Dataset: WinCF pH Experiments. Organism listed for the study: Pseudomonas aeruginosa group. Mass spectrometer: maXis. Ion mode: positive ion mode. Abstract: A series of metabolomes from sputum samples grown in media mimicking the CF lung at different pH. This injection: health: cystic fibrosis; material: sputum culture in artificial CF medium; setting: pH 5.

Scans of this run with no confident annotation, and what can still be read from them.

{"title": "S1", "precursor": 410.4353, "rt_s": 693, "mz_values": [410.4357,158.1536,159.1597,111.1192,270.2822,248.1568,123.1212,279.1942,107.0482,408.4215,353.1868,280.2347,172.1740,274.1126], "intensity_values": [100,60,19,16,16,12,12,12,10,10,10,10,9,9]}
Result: Ion formula probably C27H56NO+.

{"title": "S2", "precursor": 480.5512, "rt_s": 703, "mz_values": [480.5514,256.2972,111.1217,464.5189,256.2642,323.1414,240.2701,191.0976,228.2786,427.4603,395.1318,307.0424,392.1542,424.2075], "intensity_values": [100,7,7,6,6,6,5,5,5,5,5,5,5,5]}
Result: Ion formula probably C33H70N+.

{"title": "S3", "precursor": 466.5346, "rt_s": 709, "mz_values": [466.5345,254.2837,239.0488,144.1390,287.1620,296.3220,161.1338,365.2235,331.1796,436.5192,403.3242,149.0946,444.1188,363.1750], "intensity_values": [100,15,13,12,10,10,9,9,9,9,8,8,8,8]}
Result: [M]+ of C32H68N; a weak lead is Tetraoctylammonium, CCCCCCCC[N+](CCCCCCCC)(CCCCCCCC)CCCCCCCC or something close to it.

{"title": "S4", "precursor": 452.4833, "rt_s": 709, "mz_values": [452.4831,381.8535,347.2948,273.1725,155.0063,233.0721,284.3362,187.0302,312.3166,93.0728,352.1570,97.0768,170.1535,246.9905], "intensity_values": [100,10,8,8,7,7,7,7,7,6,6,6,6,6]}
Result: Ion formula probably C30H62NO+. This scan alone may not settle the call.

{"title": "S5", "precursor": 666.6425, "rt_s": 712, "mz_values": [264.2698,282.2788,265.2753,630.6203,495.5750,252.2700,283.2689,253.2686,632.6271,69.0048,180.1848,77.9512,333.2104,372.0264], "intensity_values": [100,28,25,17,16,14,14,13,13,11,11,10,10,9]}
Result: Tentatively the lipid Cer 42:1;O3 (C42H83NO4, [M+H]+).
Assigned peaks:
- m/z 630.6203 C42H80NO2+
- m/z 282.2788 C18H36NO+
- m/z 264.2698 C18H34N+

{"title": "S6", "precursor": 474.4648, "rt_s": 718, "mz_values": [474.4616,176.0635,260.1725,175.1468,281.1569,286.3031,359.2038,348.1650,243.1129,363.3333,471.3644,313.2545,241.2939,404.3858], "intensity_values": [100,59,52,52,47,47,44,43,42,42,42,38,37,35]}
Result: Ion formula probably C30H61NNaO+. This ion alone may not settle the call. Some main peaks are unassigned, so the spectrum may be mixed.

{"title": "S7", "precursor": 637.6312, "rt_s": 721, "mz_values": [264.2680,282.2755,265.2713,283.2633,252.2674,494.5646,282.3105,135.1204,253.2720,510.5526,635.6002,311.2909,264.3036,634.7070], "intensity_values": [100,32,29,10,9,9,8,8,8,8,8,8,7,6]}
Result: Likely the lipid Cer 41:1;O2 (C41H81NO3, [M+H]+). The selected precursor is its M+1 isotope peak.

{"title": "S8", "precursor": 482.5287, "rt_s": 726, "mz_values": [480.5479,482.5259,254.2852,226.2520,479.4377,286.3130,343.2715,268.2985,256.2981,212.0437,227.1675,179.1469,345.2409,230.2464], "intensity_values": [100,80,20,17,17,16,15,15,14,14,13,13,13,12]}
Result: Ion formula C32H68NO+; adduct and structure open. This scan alone may not settle the call. Some main peaks are unassigned, so the spectrum may be mixed.

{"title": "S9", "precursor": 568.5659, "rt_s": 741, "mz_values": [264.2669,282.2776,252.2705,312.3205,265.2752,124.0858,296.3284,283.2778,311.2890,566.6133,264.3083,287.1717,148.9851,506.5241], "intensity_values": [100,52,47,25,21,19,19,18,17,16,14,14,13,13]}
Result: Ion formula probably C36H74NO3+.

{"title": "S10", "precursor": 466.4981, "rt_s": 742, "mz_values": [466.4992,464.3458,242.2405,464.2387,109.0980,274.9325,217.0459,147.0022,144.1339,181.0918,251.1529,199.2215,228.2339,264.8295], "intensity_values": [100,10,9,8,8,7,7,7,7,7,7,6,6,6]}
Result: Ion formula probably C31H64NO+. This scan alone may not settle the call.

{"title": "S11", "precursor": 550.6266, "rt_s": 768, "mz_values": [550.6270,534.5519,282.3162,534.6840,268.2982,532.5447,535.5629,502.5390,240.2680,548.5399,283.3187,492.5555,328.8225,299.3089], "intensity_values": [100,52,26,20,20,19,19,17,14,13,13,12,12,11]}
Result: Ion formula probably C38H80N+. This scan alone may not settle the call. Some main peaks are unassigned, so the spectrum may be mixed.

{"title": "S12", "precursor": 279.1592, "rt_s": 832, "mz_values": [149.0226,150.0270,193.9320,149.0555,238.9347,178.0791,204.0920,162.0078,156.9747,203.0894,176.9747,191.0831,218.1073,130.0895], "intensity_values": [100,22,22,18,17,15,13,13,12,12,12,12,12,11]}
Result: Likely formula C16H22O4 ([M+H]+, ion C16H23O4+). Some main peaks are unassigned, so the spectrum may be mixed.
